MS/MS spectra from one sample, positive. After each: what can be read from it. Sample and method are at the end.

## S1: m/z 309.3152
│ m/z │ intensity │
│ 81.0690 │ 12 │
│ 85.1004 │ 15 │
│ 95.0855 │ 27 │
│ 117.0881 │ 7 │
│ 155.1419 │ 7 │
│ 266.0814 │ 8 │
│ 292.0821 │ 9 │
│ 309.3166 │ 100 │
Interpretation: Likely formula C21H40O ([M+H]+, ion C21H41O+). RT 8.1 min.
Chance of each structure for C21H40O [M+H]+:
- 16-methylicos-1-yn-3-ol, C#CC(O)CCCCCCCCCCCCC(C)CCCC 13%
- henicos-6-en-11-one, CCCCCC=CCCCC(=O)CCCCCCCCCC 6%
- henicos-7-en-11-one, CCCCCCC=CCCC(=O)CCCCCCCCCC 3%
- none of these 78%

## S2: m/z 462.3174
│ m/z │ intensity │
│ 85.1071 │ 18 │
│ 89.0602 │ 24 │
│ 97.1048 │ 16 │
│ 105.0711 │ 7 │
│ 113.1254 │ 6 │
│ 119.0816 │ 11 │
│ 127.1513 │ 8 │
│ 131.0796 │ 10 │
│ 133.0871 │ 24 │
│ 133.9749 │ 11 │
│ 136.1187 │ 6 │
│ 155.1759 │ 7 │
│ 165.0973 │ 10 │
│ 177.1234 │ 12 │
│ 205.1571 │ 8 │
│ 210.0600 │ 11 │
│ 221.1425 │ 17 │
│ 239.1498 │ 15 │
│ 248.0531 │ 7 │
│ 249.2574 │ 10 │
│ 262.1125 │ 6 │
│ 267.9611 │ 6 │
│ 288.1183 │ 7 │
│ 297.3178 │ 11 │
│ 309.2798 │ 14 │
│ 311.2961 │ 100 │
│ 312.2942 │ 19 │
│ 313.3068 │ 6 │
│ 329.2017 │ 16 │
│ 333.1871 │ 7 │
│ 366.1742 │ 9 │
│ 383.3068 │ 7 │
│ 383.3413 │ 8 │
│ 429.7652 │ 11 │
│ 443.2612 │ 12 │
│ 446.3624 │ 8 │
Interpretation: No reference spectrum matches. No confident formula. By mass alone: 89.0602 C4H9O2+. Often a marker: 89.0602 (polyethylene glycol unit); isomers are possible. RT 7.9 min.

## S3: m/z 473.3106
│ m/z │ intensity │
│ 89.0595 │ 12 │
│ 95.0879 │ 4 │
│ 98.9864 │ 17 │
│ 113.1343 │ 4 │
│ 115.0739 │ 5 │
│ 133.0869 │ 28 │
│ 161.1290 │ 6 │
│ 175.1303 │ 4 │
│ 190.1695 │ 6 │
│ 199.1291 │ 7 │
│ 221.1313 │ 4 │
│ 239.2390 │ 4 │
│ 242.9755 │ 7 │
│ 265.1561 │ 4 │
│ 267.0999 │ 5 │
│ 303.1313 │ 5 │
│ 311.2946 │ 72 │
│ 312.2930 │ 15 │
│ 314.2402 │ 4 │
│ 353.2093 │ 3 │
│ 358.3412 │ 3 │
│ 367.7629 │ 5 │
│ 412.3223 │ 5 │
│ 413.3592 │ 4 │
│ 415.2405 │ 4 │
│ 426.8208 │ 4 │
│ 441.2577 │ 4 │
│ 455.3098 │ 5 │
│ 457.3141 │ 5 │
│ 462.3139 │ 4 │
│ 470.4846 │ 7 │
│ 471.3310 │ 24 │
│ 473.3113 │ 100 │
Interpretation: Best ion formula, uncertain: C25H45O8+. A better scan would help confirm this. RT 7.9 min.

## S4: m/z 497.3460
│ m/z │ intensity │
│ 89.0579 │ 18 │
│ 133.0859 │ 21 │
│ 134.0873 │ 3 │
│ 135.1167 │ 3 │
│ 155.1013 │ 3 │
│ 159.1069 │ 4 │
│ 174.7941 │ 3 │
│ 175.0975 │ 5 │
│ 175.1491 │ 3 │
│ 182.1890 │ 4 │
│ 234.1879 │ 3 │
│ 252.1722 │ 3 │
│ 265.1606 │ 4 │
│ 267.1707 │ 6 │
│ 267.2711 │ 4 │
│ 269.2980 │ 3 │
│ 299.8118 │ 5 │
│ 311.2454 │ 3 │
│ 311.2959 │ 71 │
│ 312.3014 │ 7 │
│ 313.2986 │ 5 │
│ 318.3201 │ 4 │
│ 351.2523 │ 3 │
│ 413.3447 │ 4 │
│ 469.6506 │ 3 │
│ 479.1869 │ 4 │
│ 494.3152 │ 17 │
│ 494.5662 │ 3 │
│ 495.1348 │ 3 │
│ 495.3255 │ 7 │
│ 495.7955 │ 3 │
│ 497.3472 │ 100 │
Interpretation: Best ion formula, uncertain: C28H49O7+. A better scan would help confirm this. RT 7.9 min.

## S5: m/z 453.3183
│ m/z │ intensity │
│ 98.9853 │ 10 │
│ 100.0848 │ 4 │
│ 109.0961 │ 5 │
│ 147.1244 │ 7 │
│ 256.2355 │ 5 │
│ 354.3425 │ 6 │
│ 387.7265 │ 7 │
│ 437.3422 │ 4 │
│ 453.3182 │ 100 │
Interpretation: Best ion formula, uncertain: C26H45O6+. A better scan would help confirm this. RT 8.0 min.

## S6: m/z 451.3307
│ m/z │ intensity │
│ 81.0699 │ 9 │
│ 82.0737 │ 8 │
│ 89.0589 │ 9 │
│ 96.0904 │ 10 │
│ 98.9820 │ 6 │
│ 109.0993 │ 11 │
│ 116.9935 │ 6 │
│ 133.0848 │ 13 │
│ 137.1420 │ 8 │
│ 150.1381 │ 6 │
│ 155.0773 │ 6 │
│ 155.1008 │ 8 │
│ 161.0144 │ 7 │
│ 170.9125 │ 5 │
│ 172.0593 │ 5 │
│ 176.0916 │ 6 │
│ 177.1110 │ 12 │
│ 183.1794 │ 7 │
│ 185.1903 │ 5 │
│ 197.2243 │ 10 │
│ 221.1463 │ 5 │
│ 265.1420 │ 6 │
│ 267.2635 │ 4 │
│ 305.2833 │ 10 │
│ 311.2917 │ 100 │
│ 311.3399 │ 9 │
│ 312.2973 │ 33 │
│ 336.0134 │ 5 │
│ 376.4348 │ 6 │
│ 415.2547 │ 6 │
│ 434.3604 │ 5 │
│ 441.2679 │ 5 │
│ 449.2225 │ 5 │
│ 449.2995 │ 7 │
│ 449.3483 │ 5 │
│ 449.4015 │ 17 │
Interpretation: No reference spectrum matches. No confident formula. By mass alone: 89.0589 C4H9O2+, 81.0699 C6H9+. RT 7.9 min.

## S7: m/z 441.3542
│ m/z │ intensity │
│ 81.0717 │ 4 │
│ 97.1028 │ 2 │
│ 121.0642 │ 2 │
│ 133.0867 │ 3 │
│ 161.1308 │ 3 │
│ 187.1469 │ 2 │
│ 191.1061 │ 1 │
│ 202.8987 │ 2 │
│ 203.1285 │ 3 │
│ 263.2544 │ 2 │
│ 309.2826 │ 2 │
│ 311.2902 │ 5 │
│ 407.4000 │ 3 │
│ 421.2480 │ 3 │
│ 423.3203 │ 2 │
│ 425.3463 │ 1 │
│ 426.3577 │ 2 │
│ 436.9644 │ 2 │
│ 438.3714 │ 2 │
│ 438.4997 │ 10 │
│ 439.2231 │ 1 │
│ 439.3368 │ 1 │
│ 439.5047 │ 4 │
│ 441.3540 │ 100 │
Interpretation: Best ion formula, uncertain: C26H49O5+. A better scan would help confirm this. RT 8.0 min.

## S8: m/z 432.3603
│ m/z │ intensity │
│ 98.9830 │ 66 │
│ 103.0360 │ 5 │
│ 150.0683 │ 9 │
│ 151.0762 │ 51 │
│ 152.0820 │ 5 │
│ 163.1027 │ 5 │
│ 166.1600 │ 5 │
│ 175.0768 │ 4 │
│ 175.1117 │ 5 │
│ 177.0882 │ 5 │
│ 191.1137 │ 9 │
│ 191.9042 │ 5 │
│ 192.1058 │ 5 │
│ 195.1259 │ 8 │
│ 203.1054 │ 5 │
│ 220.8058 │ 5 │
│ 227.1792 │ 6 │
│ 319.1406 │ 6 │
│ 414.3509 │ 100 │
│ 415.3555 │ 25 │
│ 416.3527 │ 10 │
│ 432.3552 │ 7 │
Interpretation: Best ion formula, uncertain: C26H46N3O2+. A better scan would help confirm this. RT 7.8 min.

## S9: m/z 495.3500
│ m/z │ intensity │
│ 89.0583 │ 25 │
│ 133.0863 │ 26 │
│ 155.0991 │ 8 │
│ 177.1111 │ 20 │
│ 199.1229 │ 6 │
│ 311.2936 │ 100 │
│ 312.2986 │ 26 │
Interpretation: Best ion formula, uncertain: C32H47O4+. A better scan would help confirm this. RT 7.9 min.

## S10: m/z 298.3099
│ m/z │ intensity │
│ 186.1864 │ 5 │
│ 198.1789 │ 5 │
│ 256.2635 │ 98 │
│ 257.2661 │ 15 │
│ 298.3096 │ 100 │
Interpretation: Likely formula C19H39NO ([M+H]+, ion C19H40NO+). Class: Fatty Acyls. A better scan would help confirm this. RT 7.9 min.
Chance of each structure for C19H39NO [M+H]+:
- Hexadecanoic acid propylamide, CCCCCCCCCCCCCCCC(=O)NCCC 20%
- N,N-dimethylheptadecanamide, CCCCCCCCCCCCCCCCC(=O)N(C)C 10%
- none of these 70%

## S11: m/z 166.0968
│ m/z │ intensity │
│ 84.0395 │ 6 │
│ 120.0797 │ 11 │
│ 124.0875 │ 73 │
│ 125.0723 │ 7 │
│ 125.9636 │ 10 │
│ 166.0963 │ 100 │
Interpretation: Likely formula C8H11N3O ([M+H]+, ion C8H12N3O+). RT 7.9 min.

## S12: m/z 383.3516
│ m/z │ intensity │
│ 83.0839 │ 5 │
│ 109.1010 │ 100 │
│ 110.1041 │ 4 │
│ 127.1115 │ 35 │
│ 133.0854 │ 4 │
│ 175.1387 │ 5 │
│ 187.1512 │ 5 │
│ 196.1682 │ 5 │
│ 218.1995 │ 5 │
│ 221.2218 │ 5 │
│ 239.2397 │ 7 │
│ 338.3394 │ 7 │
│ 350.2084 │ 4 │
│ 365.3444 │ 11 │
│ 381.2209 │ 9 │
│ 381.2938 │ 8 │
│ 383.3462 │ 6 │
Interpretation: The ion is C24H47O3+. A better scan would help confirm this. RT 7.8 min.

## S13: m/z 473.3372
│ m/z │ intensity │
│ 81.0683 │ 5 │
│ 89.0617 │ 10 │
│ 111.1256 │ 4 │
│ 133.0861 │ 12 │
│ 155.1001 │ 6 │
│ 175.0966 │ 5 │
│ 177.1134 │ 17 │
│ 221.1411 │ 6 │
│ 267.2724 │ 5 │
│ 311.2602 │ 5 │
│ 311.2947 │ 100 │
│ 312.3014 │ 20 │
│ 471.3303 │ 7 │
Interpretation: [M+Na]+ of C31H46O2; a weak lead is Phylloquinone, CC(=CCC1=C(C)C(=O)c2ccccc2C1=O)CCCC(C)CCCC(C)CCCC(C)C or something close to it. A better scan would help confirm this. RT 7.9 min.
Chance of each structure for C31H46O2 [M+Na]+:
- Phylloquinone, CC(=CCC1=C(C)C(=O)c2ccccc2C1=O)CCCC(C)CCCC(C)CCCC(C)C 51%
- none of these 49%

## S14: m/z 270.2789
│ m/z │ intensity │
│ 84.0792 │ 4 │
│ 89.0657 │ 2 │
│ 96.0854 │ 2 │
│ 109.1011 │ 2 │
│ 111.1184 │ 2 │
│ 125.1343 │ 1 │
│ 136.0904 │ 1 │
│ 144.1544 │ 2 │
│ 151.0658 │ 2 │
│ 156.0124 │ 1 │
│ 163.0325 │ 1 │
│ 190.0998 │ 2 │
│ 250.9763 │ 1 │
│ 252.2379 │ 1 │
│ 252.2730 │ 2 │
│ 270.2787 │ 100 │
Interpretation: The ion is C17H36NO+. A better scan would help confirm this. RT 8.1 min.

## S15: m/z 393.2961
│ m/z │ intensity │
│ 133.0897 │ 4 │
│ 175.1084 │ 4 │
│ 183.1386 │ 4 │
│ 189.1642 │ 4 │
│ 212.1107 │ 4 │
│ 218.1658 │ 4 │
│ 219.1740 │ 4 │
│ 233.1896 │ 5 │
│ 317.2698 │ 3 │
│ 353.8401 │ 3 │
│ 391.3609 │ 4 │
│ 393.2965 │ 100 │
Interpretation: Best ion formula, uncertain: C22H42NaO4+. Another ion of the same compound would help confirm this. RT 7.8 min.

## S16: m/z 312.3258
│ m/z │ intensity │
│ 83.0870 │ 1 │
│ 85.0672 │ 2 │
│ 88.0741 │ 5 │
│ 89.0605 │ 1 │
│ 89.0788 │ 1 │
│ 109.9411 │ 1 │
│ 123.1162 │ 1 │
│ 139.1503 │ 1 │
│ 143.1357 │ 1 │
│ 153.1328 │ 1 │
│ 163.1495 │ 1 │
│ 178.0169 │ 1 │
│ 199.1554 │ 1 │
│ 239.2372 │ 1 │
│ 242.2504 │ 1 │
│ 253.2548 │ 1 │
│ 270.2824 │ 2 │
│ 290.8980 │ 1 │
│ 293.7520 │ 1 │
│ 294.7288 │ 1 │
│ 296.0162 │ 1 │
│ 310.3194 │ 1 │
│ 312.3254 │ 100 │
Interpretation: The ion is C20H42NO+. A better scan would help confirm this. RT 8.1 min.

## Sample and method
Species: Homo sapiens
MS platform: maXis impact HD
Preparation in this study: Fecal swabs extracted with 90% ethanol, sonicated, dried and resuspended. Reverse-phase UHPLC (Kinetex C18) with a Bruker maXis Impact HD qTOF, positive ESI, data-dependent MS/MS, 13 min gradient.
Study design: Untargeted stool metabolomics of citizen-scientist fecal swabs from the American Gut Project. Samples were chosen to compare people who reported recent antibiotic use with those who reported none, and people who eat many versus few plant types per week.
Material: stool (fecal swab)
Method: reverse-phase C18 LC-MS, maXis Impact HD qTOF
Extract: 90% ethanol-water
Title: American Gut Phase 1 - Metabolomics
